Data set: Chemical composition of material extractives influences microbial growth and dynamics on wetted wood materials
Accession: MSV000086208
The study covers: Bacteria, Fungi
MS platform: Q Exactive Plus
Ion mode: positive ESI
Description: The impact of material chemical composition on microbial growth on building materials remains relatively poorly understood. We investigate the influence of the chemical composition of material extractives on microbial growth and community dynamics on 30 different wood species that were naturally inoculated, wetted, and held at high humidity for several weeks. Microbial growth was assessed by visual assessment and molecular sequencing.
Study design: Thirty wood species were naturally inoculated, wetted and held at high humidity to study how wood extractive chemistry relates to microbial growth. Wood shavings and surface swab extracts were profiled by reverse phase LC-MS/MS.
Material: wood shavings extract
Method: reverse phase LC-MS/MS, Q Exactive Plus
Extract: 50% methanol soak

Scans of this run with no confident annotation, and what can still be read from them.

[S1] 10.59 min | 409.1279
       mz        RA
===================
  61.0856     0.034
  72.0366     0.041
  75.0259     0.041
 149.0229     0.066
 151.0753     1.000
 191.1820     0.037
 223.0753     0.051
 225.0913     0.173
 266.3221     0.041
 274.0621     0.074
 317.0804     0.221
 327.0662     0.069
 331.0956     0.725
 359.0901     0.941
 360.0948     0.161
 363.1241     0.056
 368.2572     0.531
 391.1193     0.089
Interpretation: Tentative composition C23H21O7+. Estimated probability 0.68.
Fragment ions: m/z 391.1193 C23H19O6+ loss of H2O | m/z 363.1241 C22H19O5+ loss of CH2O2 | m/z 359.0901 C22H15O5+ loss of CH6O2 | m/z 331.0956 C21H15O4+ loss of C2H6O3 | m/z 327.0662 C21H11O4+ loss of C2H10O3 | m/z 317.0804 C20H13O4+ loss of C3H8O3 | m/z 225.0913 C15H13O2+ loss of C8H8O5 | m/z 223.0753 C15H11O2+ loss of C8H10O5 | m/z 151.0753 C9H11O2+ | m/z 149.0229 C8H5O3+

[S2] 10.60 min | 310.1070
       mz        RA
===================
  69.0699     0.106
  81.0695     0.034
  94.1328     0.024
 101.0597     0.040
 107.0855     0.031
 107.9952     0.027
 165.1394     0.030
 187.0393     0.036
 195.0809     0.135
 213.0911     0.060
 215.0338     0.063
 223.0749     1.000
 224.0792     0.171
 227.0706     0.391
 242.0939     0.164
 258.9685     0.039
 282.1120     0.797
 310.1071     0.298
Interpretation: Tentative composition C18H16NO4+. Estimated probability 0.68.
Fragment ions: m/z 310.1071 C18H16NO4+ (precursor) | m/z 282.1120 C17H16NO3+ loss of CO | m/z 227.0706 C14H11O3+ loss of C4H5NO | m/z 223.0749 C15H11O2+ loss of C3H5NO2 | m/z 215.0338 C12H7O4+ loss of C6H9N | m/z 213.0911 C14H13O2+ loss of C4H3NO2 | m/z 195.0809 C14H11O+ loss of C4H5NO3 | m/z 101.0597 C5H9O2+ | m/z 69.0699 C5H9+
Chance of each structure for C18H15NO4 [M+H]+: 3,4-bis(4-methoxyphenyl)pyrrole-2,5-dione, COc1ccc(C2=C(c3ccc(OC)cc3)C(=O)NC2=O)cc1: 17% | other: 83%

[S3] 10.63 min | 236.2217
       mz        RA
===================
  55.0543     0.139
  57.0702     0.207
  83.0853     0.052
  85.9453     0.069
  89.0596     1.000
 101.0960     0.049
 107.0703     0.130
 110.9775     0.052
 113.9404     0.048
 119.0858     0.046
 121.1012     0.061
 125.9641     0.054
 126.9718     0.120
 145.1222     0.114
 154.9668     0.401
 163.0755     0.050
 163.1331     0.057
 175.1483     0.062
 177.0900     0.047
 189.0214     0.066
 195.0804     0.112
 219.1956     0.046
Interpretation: C12H30NO3+; most likely C12H26O3 as [M+NH4]+. No structure assigned. Class: Organooxygen compounds. Estimated probability 0.88.
Fragment ions: m/z 219.1956 C12H27O3+ loss of NH3 | m/z 163.1331 C8H19O3+ loss of C4H11N | m/z 121.1012 C9H13+ loss of C3H17NO3 | m/z 107.0703 C4H11O3+ loss of C8H19N | m/z 101.0960 C6H13O+ loss of C6H17NO2 | m/z 83.0853 C6H11+ loss of C6H19NO3 | m/z 57.0702 C4H9+ loss of C8H21NO3 | m/z 55.0543 C4H7+ loss of C8H23NO3
Chance of each structure for C12H26O3 [M+NH4]+: 1-[2-(2-butoxyethoxy)ethoxy]butane, CCCCOCCOCCOCCCC: 57% | other: 43%
